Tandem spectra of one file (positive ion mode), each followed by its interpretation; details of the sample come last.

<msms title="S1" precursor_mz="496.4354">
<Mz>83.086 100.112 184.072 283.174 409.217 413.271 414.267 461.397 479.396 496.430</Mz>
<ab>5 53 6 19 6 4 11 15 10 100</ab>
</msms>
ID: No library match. No formula scored well. Mass differences fit H2O + NH3 to 461.397. Low-mass fragments fit 100.112 C6H14N+, 83.086 C6H11+. Eluted at 215 s.

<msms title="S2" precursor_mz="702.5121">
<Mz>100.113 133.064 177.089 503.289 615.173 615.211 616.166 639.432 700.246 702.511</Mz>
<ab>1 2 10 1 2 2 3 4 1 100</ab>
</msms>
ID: [M+H]+ of C39H67N5O6; probably Soblidotin, CCC(C)C(C(CC(=O)N1CCCC1C(OC)C(C)C(=O)NCCc1ccccc1)OC)N(C)C(=O)C(NC(=O)C(C(C)C)N(C)C)C(C)C or a near isomer. A better scan would help confirm this. Eluted at 216 s.
Possible structures for C39H67N5O6 [M+H]+ (probability): Soblidotin, CCC(C)C(C(CC(=O)N1CCCC1C(OC)C(C)C(=O)NCCc1ccccc1)OC)N(C)C(=O)C(NC(=O)C(C(C)C)N(C)C)C(C)C 0.32; CCC(C)C(C(CC(=O)C1(C(OC)C(C)C(=O)NCCc2ccccc2)CCCN1)OC)N(C)C(=O)C(NC(=O)C(C(C)C)N(C)C)C(C)C 0.04; something else 0.64

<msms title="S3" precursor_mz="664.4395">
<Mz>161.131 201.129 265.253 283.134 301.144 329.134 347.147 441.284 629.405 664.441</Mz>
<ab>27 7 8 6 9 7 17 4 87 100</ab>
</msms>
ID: Best ion formula, uncertain: C37H62NO9+. Eluted at 218 s.

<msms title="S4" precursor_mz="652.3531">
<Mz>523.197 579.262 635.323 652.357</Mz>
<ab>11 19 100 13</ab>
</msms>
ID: Peaks explained: 635.323 C34H53O7P2+, 579.262 C30H45O7P2+. Best ion formula, uncertain: C34H56NO7P2+. Eluted at 220 s.

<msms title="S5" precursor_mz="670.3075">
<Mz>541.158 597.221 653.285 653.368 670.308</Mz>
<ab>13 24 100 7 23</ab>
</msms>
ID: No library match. Candidate ion formulas, none certain: C36H45N3NaO8+ (score 0.30, explains 88%); C36H43F3N3O6+ (score 0.11, explains 88%); C38H44N3O8+ (score 0.08, explains 84%). Mass differences fit NH3 to 653.285. Eluted at 221 s.

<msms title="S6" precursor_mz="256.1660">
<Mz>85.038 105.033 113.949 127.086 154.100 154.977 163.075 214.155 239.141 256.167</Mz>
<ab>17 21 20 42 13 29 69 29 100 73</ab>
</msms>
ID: Best ion formula, uncertain: C12H22N3O3+. Eluted at 222 s.

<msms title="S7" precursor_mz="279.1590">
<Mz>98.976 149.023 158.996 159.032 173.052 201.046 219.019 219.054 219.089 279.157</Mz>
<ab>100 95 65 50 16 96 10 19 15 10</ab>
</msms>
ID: Best ion formula, uncertain: C16H23O4+. May be an in-source fragment. Eluted at 222 s.

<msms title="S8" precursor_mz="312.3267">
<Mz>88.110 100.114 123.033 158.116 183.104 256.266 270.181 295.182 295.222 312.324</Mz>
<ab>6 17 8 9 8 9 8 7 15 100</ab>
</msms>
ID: Best ion formula, uncertain: C20H42NO+. A better scan would help confirm this. Eluted at 222 s.

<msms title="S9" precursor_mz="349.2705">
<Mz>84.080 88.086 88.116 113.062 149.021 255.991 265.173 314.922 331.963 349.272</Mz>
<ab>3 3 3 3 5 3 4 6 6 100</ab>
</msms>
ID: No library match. No formula scored well. Low-mass fragments fit 88.086 C3H10N3+, 84.080 C5H10N+. Possible markers: 84.080 (lysine or pipecolate immonium). Eluted at 222 s.

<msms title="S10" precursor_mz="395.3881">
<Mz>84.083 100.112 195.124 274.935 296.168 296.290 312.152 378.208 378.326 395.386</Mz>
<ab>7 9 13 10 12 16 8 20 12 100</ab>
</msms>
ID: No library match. No formula scored well. Low-mass fragments fit 100.112 C6H14N+. Eluted at 222 s.

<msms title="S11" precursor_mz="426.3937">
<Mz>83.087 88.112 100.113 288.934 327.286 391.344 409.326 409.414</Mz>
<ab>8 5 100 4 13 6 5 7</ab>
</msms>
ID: Composition C26H52NO3+; not identified further. A better scan would help confirm this. Eluted at 223 s.

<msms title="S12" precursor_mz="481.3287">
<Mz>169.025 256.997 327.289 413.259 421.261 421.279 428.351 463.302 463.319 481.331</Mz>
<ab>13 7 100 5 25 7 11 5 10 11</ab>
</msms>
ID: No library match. Candidate ion formulas, none certain: C26H45N2O6+ (score 0.14, explains 60%). Eluted at 223 s.

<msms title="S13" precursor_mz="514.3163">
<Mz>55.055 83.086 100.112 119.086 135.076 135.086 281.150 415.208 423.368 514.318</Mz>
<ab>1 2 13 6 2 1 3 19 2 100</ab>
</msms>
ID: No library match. No formula scored well. Low-mass fragments fit 119.086 C9H11+, 100.112 C6H14N+, 83.086 C6H11+. Eluted at 223 s.

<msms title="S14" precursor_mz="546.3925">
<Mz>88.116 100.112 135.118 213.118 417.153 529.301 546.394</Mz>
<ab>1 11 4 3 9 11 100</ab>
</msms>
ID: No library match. No formula scored well. Low-mass fragments fit 135.118 C10H15+, 100.112 C6H14N+. Eluted at 223 s.

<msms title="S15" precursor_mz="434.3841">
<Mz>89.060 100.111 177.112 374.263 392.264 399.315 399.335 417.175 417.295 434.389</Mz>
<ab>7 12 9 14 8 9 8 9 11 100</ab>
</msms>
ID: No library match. No formula scored well. Low-mass fragments fit 100.111 C6H14N+, 89.060 C4H9O2+. Possible markers: 89.060 (polyethylene glycol unit). Eluted at 224 s.

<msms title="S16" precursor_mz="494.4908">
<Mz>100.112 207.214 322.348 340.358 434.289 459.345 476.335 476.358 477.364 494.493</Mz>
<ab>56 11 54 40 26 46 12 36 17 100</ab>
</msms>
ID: Best ion formula, uncertain: C32H64NO2+. A better scan would help confirm this. Eluted at 225 s.

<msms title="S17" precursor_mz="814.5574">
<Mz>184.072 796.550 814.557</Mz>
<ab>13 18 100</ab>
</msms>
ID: Likely the lipid PC 36:4;O2 (C44H80NO10P, [M+H]+). Eluted at 226 s.

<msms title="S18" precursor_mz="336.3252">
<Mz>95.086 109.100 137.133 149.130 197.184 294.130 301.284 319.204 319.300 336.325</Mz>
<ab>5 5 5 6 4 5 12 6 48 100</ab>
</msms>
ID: Peaks explained: 319.300 C22H39O+, 137.133 C10H17+, 95.086 C7H11+. Best ion formula, uncertain: C22H42NO+. Eluted at 227 s.

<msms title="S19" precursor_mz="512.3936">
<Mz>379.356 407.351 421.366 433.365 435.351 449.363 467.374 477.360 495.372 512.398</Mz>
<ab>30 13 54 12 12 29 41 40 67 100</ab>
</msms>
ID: Likely formula C29H50O6 ([M+NH4]+, ion C29H54NO6+). Eluted at 227 s.

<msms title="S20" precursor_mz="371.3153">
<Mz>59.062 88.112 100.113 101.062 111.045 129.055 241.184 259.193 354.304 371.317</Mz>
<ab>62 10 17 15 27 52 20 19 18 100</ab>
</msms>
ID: Peaks explained: 129.055 C6H9O3+, 111.045 C6H7O2+. Composition C22H43O4+; not identified further. Eluted at 230 s.

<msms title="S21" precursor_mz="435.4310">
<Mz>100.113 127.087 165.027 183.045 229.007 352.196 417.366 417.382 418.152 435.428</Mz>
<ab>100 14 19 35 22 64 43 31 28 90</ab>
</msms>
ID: Best ion formula, uncertain: C28H55N2O+. A better scan would help confirm this. Eluted at 230 s.

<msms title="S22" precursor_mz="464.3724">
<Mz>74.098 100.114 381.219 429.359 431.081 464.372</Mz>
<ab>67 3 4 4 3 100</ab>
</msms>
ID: Best ion formula, uncertain: C28H50NO4+. A better scan would help confirm this. Eluted at 231 s.

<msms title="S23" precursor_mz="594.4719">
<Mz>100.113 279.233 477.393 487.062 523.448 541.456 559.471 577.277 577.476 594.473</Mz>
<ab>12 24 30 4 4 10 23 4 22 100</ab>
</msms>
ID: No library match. No formula scored well. Low-mass fragments fit 100.113 C6H14N+. Eluted at 231 s.

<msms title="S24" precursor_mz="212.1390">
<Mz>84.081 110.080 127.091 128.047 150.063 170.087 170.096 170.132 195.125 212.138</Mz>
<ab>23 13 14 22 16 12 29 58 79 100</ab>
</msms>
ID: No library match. No formula scored well. Low-mass fragments fit 84.081 C5H10N+. Possible markers: 84.081 (lysine or pipecolate immonium). Eluted at 232 s.

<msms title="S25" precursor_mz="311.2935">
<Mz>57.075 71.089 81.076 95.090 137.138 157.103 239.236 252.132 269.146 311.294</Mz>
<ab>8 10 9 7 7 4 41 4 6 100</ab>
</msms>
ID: Best ion formula, uncertain: C20H39O2+. Eluted at 232 s.

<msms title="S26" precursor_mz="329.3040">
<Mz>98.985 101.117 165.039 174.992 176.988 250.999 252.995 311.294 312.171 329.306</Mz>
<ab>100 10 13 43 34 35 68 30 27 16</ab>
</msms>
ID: Likely formula C20H40O3 ([M+H]+, ion C20H41O3+). Some main peaks are unassigned, so the spectrum may be mixed. Eluted at 232 s.

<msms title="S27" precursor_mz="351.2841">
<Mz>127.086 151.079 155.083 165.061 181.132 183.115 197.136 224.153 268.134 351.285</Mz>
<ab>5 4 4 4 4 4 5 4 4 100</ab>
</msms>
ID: Best ion formula, uncertain: C20H40NaO3+. Another ion of the same compound would help confirm this. Eluted at 233 s.

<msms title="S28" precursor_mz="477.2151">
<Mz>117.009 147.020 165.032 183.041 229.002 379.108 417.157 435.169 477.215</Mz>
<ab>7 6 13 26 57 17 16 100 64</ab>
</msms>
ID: Best ion formula, uncertain: C22H39O7P2+. Likely class: Benzene and substituted derivatives. Eluted at 233 s.

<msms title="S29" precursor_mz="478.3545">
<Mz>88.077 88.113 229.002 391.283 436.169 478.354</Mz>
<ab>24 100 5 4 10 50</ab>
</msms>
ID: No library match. Candidate ion formulas, none certain: C28H48NO5+ (score 0.15, explains 61%). Low-mass fragments fit 88.113 C5H14N+, 88.077 C4H10NO+. Eluted at 236 s.

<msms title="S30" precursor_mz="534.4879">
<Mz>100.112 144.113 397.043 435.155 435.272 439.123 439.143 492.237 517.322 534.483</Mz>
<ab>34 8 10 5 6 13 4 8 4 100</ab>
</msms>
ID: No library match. No formula scored well. Low-mass fragments fit 144.113 C6H14N3O+, 100.112 C6H14N+. Eluted at 236 s.

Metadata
Species: Homo sapiens
Treatment: peak exercise
Method: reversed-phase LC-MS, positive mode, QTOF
Clinical group: healthy control
Material: plasma
Project: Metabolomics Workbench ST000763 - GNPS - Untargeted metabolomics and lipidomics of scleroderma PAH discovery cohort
